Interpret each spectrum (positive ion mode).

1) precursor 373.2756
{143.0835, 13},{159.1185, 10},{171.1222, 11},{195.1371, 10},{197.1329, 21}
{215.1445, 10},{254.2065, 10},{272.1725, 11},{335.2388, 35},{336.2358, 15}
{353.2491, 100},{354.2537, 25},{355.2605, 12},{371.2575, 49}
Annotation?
Best ion formula, uncertain: C24H37O3+. It comes off at 3.2 min.

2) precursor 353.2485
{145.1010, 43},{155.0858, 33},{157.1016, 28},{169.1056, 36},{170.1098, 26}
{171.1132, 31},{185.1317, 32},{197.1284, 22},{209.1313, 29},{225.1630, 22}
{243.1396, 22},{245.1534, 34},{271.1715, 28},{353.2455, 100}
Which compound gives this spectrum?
Best ion formula, uncertain: C24H33O2+. It comes off at 3.2 min.

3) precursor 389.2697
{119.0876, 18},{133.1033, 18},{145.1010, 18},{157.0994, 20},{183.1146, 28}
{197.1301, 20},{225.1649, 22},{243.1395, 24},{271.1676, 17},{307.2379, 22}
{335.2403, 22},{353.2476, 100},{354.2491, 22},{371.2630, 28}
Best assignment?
Ion formula C24H37O4+; adduct and structure open. It comes off at 3.3 min.

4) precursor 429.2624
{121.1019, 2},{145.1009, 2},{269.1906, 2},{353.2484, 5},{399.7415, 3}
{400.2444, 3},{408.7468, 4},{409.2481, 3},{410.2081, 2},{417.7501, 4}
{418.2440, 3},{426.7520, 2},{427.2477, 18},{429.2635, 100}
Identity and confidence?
Best ion formula, uncertain: C24H38NaO5+. This ion alone may not settle the call. It comes off at 3.3 min.

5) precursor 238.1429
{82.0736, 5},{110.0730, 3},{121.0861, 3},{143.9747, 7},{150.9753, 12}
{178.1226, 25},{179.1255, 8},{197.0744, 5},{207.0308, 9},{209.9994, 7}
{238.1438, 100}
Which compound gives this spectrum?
Ion formula C13H20NO3+; adduct and structure open. A better scan would help confirm this. It comes off at 3.4 min.

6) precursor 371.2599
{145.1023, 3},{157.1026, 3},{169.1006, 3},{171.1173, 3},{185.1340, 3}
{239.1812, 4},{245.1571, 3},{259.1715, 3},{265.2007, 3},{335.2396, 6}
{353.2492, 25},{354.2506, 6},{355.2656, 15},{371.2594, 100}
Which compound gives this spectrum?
Best ion formula, uncertain: C24H35O3+. Possibly formed in the source. It comes off at 3.4 min.

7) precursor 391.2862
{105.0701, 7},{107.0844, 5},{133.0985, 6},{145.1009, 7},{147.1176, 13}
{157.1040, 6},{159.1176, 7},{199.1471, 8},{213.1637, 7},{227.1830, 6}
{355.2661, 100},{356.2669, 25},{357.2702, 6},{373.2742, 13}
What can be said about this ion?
Ion formula C24H39O4+; adduct and structure open. A better scan would help confirm this. It comes off at 3.5 min.

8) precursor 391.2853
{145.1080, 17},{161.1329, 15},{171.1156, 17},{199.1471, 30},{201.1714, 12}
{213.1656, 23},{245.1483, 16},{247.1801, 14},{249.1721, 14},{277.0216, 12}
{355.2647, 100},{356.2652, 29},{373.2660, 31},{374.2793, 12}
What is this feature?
Likely formula C24H38O4 ([M+H]+, ion C24H39O4+). It comes off at 3.5 min.
